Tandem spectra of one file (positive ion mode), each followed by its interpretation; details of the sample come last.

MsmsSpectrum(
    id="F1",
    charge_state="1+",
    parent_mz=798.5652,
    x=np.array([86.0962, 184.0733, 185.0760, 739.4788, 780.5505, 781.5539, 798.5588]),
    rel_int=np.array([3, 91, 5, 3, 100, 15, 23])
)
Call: Ion formula C44H81NO9P+; adduct and structure open.

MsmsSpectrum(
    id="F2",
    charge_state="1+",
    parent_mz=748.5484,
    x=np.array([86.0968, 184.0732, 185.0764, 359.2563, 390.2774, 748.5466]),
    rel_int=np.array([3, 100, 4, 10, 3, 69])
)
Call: Ion C40H79NO9P+, likely [M+H]+ of C40H78NO9P; structure open. Class: Glycerophospholipids. Estimated probability 0.77.
Annotated peaks: 748.5466 = C40H79NO9P+ (precursor); 184.0732 = C5H15NO4P+

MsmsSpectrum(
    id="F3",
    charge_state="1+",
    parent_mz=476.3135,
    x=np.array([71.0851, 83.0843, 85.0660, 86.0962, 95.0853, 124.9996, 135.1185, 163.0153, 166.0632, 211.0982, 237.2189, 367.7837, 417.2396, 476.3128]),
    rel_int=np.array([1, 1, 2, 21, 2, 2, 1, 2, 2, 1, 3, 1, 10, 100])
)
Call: Precursor loses C3H9N to 417.2396. Low-mass fragments fit 95.0853 C7H11+, 86.0962 C5H12N+, 71.0851 C5H11+. No confident formula. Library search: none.

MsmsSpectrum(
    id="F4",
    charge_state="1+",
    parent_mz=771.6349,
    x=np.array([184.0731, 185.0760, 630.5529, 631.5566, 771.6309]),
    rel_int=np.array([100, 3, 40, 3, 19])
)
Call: Tentatively the lipid SM 39:2;O2 (C44H87N2O6P, [M+H]+). Estimated probability 0.56.
Annotated peaks: 771.6309 = C44H88N2O6P+ (precursor); 184.0731 = C5H15NO4P+

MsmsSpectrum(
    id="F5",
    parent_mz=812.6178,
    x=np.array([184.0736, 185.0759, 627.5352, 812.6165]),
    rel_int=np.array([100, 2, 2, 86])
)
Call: Likely the lipid PC 38:3 (C46H86NO8P, [M+H]+). Estimated probability 0.89.
Annotated peaks: 812.6165 = C46H87NO8P+ (precursor); 184.0736 = C5H15NO4P+

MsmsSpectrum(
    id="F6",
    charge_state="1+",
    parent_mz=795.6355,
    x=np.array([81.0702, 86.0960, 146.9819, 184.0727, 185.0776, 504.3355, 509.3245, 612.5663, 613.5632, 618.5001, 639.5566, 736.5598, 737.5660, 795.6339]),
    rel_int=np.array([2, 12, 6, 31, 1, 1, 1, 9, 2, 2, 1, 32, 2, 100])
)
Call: Tentative composition C44H89N2NaO6P+. Estimated probability 0.90.
Annotated peaks: 795.6339 = C44H89N2NaO6P+ (precursor); 736.5598 = C41H80NNaO6P+ (C3H9N lost); 613.5632 = C38H74N2NaO2+; 146.9819 = C2H5NaO4P+; 86.0960 = C5H12N+; 81.0702 = C6H9+

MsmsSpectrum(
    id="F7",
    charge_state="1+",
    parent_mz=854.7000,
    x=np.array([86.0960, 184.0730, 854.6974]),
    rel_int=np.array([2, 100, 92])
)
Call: Ion C50H97NO7P+, likely [M+H]+ of C50H96NO7P; structure open. Class: Glycerophospholipids. Estimated probability 0.85.
Annotated peaks: 854.6974 = C50H97NO7P+ (precursor); 184.0730 = C5H15NO4P+

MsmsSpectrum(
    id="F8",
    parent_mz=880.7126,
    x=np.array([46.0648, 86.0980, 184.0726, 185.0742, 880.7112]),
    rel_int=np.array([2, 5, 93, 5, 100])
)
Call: Likely the lipid PC O-44:4 (C52H98NO7P, [M+H]+). Estimated probability 0.90.
Annotated peaks: 880.7112 = C52H99NO7P+ (precursor); 184.0726 = C5H15NO4P+

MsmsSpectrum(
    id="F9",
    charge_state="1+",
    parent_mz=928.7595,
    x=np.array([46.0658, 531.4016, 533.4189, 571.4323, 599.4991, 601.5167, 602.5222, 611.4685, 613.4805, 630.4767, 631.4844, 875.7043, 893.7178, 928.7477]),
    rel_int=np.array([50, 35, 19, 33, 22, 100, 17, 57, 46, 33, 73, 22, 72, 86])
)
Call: Tentative composition C57H102NO8+. This spectrum alone may not be enough to confirm it.

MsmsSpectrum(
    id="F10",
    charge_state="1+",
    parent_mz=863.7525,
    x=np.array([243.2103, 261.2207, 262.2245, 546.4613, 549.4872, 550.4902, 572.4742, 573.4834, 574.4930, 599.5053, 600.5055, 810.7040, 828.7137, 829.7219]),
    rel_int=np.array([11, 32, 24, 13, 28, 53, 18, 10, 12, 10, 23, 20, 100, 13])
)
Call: Precursor loses H2O + NH3 to 828.7137. No confident formula. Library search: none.

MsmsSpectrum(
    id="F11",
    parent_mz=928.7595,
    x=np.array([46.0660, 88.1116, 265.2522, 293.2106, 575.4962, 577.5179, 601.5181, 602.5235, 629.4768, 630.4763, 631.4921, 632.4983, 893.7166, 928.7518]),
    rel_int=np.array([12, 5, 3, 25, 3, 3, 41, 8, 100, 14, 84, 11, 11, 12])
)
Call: Ion C57H102NO8+, likely [M+NH4]+ of C57H98O8; structure open. Class: Glycerolipids. Estimated probability 0.89.
Annotated peaks: 928.7518 = C57H102NO8+ (precursor); 631.4921 = C39H67O6+; 629.4768 = C39H65O6+; 601.5181 = C39H69O4+; 293.2106 = C18H29O3+

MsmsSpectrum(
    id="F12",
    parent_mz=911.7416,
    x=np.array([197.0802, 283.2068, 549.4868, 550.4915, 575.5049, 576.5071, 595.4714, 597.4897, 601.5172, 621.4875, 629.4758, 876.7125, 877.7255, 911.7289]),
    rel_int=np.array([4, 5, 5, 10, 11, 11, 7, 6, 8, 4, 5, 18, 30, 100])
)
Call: No confident formula. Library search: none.

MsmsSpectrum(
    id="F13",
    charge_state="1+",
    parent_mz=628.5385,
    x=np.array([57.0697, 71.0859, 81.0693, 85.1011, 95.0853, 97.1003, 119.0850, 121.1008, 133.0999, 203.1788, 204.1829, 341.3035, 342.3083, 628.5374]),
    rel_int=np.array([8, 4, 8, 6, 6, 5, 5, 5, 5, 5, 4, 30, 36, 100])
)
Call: Ion formula C41H71O4+; adduct and structure open. The selected precursor is its M+1 isotope peak.

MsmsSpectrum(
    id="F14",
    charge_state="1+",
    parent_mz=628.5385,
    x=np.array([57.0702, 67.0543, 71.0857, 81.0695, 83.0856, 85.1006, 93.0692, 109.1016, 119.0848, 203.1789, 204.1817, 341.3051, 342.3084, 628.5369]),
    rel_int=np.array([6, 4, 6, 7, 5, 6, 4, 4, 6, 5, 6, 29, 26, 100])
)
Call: Low-mass fragments fit 109.1016 C8H13+, 83.0856 C6H11+, 81.0695 C6H9+, 71.0857 C5H11+, 67.0543 C5H7+, 57.0702 C4H9+. No confident formula. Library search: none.

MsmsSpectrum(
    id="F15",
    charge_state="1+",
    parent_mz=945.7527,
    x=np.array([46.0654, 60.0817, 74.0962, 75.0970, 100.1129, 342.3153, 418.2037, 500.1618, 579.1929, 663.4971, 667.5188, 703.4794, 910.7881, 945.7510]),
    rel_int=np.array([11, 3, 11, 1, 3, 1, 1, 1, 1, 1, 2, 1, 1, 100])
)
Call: Low-mass fragments fit 74.0962 C4H12N+, 46.0654 C2H8N+. No confident formula. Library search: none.

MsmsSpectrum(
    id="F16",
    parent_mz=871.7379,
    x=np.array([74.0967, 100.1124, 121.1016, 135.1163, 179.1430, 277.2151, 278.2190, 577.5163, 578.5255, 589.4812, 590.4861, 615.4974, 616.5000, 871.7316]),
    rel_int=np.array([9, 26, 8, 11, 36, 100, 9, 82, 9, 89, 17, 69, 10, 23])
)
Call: Tentative composition C55H99O7+.
Annotated peaks: 871.7316 = C55H99O7+ (precursor); 615.4974 = C39H67O5+; 589.4812 = C37H65O5+; 277.2151 = C18H29O2+; 179.1430 = C12H19O+; 135.1163 = C10H15+; 121.1016 = C9H13+

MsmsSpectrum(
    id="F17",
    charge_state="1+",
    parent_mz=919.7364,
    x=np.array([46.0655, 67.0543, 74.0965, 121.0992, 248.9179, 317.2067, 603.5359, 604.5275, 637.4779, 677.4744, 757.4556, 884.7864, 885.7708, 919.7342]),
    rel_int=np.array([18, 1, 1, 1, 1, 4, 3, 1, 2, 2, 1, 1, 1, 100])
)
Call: Tentative composition C57H100NaO7+.

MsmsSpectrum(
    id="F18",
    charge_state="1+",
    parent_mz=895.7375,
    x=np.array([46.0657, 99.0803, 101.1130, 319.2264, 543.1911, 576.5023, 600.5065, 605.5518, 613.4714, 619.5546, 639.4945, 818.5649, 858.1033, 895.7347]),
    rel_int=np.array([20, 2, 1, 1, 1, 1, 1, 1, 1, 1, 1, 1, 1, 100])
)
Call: Ion formula C55H100NaO7+; adduct and structure open. Another ion of the same compound would help confirm this.

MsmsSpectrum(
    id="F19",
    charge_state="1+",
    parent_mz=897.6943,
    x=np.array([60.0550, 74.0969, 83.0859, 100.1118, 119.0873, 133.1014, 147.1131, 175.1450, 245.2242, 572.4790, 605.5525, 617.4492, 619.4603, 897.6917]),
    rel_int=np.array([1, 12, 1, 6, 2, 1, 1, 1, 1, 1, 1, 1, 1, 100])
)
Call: Ion formula C57H94NaO6+; adduct and structure open. Another ion of the same compound would help confirm this.

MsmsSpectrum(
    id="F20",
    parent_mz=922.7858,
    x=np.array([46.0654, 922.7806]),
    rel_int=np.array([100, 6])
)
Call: Tentative composition C59H104NO6+. Estimated probability 0.64.

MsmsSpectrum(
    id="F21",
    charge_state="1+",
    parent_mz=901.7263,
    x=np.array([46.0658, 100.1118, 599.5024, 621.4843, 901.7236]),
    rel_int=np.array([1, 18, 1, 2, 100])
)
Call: Tentative composition C57H98NaO6+.

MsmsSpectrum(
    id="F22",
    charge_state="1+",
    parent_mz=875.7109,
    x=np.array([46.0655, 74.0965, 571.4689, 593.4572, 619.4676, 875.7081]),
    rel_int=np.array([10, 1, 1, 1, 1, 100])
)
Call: Low-mass fragments fit 74.0965 C4H12N+, 46.0655 C2H8N+. No confident formula. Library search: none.

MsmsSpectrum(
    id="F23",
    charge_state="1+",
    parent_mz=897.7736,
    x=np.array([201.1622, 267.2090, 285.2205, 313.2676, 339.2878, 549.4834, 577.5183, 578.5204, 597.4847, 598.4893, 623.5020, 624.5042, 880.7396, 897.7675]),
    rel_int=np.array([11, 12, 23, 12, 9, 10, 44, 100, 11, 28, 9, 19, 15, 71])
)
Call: No confident formula. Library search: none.

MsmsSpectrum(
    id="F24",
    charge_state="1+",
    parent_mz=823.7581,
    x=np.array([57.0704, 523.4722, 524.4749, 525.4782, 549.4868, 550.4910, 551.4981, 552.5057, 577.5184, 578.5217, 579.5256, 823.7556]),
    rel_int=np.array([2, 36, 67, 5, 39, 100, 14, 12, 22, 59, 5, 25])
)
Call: Ion formula C51H100NO6+; adduct and structure open. The selected precursor is its M+1 isotope peak.

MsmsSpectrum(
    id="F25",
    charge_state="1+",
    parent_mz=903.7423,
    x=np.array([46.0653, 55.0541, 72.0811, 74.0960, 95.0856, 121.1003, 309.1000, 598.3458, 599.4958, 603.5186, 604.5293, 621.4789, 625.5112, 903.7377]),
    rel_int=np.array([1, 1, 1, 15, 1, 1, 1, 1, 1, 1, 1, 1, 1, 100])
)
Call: Tentative composition C57H100NaO6+. This spectrum alone may not be enough to confirm it.

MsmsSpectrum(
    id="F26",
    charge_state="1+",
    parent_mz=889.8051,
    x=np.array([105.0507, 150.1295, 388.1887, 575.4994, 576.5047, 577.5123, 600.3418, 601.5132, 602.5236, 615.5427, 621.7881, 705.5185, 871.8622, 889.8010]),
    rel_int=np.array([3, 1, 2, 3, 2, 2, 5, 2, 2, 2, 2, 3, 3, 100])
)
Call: Tentative composition C56H106NO6+. The selected precursor is its M+1 isotope peak.

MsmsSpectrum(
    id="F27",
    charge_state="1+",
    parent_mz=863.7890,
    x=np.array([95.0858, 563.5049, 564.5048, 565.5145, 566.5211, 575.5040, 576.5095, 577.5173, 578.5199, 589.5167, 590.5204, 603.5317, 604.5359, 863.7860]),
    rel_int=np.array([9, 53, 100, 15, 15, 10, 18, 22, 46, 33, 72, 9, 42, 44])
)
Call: Low-mass fragments fit 95.0858 C7H11+. No confident formula. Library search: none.

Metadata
Species: Homo sapiens
Instrument: 6545 Q-TOF LC/MS
Study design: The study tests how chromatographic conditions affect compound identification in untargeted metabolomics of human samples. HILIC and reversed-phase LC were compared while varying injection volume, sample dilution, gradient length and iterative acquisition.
Sample: dose: 50 uL injection
Title: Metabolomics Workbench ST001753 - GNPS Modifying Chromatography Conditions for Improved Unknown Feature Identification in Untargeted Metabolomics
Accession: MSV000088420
